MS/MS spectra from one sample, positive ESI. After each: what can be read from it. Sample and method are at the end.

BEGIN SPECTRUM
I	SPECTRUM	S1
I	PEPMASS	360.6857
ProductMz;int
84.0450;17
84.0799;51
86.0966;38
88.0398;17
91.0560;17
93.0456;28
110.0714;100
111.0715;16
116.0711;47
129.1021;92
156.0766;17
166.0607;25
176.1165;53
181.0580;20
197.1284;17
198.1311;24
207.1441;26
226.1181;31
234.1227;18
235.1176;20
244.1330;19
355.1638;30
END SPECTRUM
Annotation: Small ions: 116.0711 C5H10NO2+, 88.0398 C3H6NO2+, 86.0966 C5H12N+, 84.0799 C5H10N+, 84.0450 C4H6NO+. No confident formula. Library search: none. It comes off at 2.0 min.

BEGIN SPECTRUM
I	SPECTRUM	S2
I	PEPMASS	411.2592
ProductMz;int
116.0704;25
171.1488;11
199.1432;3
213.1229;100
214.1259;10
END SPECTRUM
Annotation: [M+H]+ of C20H34N4O5; probably CC(C)C(N)C(=O)NC(C(=O)N1CCCC1C(=O)N1CCCC1C(=O)O)C(C)C or a near isomer. It comes off at 2.1 min.
Candidates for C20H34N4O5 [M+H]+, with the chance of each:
  CC(C)C(N)C(=O)NC(C(=O)N1CCCC1C(=O)N1CCCC1C(=O)O)C(C)C 78%
  other 22%
Annotated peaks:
  213.1229 C10H17N2O3+ (loss of C10H18N2O2)
  171.1488 C9H19N2O+
  116.0704 C5H10NO2+

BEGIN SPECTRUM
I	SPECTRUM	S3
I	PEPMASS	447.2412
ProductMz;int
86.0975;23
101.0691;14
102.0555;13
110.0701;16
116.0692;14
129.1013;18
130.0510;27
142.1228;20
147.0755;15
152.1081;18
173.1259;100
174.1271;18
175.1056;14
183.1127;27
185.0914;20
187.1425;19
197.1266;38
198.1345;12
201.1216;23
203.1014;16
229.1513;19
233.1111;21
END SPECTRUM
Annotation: Small ions: 116.0692 C5H10NO2+, 102.0555 C4H8NO2+, 101.0691 C4H9N2O+, 86.0975 C5H12N+. No confident formula. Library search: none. It comes off at 2.1 min.

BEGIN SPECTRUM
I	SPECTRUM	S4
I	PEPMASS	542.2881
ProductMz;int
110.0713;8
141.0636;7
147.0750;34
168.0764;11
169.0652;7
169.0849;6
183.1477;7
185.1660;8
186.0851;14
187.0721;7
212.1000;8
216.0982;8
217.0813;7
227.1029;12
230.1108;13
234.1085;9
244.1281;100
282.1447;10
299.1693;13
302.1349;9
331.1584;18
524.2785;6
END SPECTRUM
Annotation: Ion formula probably C23H40N7O8+. A better scan would help confirm this. It comes off at 2.1 min.
Annotated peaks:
  524.2785 C23H38N7O7+ (loss of H2O)
  302.1349 C12H20N3O6+
  185.1660 C10H21N2O+
  169.0652 C12H9O+
  168.0764 C7H10N3O2+
  110.0713 C5H8N3+

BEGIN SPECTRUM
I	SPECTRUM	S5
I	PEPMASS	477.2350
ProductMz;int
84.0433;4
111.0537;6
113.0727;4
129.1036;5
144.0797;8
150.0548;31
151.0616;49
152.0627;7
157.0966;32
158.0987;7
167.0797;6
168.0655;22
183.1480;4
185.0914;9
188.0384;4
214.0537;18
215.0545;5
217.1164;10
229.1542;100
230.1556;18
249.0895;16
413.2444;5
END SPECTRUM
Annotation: C20H37N4O7S+; most likely C20H36N4O7S as [M+H]+. No structure assigned. It comes off at 2.0 min.
Candidates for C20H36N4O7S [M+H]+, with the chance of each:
  CCC(C)C(NC(=O)C1CCCN1C(=O)C(CCS(C)=O)NC(=O)C(N)C(C)O)C(=O)O (in silico) 8%
  CC(C)CC(NC(=O)C1CCCN1C(=O)C(CCS(C)=O)NC(=O)C(N)C(C)O)C(=O)O (in silico) 3%
  other 89%
Annotated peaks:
  229.1542 C11H21N2O3+
  217.1164 C9H17N2O4+
  214.0537 C9H12NO3S+
  188.0384 C7H10NO3S+
  185.0914 C8H13N2O3+
  183.1480 C10H19N2O+
  168.0655 C8H10NO3+
  157.0966 C7H13N2O2+
  150.0548 C8H8NO2+
  144.0797 C10H10N+
  129.1036 C6H13N2O+
  113.0727 C5H9N2O+
  111.0537 C5H7N2O+
  84.0433 C4H6NO+

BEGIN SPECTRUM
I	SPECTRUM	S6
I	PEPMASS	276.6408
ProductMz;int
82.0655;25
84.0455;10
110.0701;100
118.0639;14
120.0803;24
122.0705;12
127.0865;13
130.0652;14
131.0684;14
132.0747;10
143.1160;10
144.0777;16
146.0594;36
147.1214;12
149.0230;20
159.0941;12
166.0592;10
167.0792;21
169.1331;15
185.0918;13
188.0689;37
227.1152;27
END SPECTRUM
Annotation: No confident formula. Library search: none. It comes off at 2.1 min.

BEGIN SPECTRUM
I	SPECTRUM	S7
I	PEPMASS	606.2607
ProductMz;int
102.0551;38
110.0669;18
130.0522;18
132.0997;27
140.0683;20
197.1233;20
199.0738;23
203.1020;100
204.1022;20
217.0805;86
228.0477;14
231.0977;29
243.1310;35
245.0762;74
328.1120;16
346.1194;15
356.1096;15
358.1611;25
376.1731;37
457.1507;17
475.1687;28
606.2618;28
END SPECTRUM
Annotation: C24H40N5O13+; most likely C24H39N5O13 as [M+H]+. No structure assigned. It comes off at 2.0 min.
Annotated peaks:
  606.2618 precursor
  457.1507 C19H25N2O11+ (loss of C5H15N3O2)
  356.1096 C14H18N3O8+
  346.1194 C8H20N5O10+
  245.0762 C9H13N2O6+
  243.1310 C6H19N4O6+
  231.0977 C9H15N2O5+
  204.1022 C12H14NO2+
  203.1020 C8H15N2O4+
  197.1233 C5H17N4O4+
  102.0551 C4H8NO2+

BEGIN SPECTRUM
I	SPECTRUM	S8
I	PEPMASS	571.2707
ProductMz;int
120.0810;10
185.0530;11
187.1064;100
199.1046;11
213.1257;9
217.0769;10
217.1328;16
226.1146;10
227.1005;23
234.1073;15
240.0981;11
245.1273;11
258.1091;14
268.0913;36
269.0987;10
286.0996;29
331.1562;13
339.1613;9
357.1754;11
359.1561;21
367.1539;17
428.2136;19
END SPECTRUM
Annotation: C24H39N6O10+; most likely C24H38N6O10 as [M+H]+. No structure assigned. A better scan would help confirm this. It comes off at 2.0 min.
Annotated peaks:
  258.1091 C10H16N3O5+
  240.0981 C10H14N3O4+
  234.1073 C8H16N3O5+
  226.1146 C5H16N5O5+
  217.1328 C13H17N2O+
  199.1046 C4H15N4O5+
  120.0810 C8H10N+

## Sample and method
Source given for the study: environmental samples
Acquired on: maXis
Preparation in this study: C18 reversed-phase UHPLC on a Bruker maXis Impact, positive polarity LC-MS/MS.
Setting: cave
Material: bacterial isolate
Project: Cave Bacteria Metabolic Profiling
Keywords: Cave Bacteria
Accession: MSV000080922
